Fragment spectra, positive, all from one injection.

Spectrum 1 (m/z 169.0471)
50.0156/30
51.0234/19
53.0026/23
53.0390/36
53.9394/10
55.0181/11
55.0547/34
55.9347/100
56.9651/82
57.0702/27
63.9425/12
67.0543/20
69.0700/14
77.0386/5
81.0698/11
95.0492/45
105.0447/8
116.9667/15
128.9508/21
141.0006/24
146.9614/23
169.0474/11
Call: Composition C6H10NaO4+; not identified further. Another ion of the same compound would help confirm this. RT 136 s.

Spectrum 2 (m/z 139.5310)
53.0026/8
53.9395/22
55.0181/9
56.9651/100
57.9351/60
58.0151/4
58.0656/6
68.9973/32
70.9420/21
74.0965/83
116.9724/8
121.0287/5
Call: Not annotated. RT 92 s.

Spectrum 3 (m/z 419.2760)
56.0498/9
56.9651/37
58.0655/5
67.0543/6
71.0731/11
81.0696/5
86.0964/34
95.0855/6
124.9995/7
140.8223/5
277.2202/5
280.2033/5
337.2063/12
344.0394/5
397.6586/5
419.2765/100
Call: Fragments with one fitting formula: 95.0855 C7H11+, 86.0964 C5H12N+, 81.0696 C6H9+, 67.0543 C5H7+, 58.0655 C3H8N+, 56.0498 C3H6N+. Often a marker: 86.0964 (leucine or isoleucine immonium); isomers are possible. RT 825 s.

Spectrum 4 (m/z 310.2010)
51.0233/6 [C4H3+]
56.9652/11
59.9481/5
85.0285/100 [C4H5O2+]
145.1371/6
268.0879/7
310.2028/34 [C17H28NO4+ (precursor)]
Call: Best ion formula, uncertain: C17H28NO4+. (p = 0.86). RT 500 s.

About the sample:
Organism: Homo sapiens
Acquired on: Q Exactive
This injection: clinical group: first episode psychosis; material: plasma
Project: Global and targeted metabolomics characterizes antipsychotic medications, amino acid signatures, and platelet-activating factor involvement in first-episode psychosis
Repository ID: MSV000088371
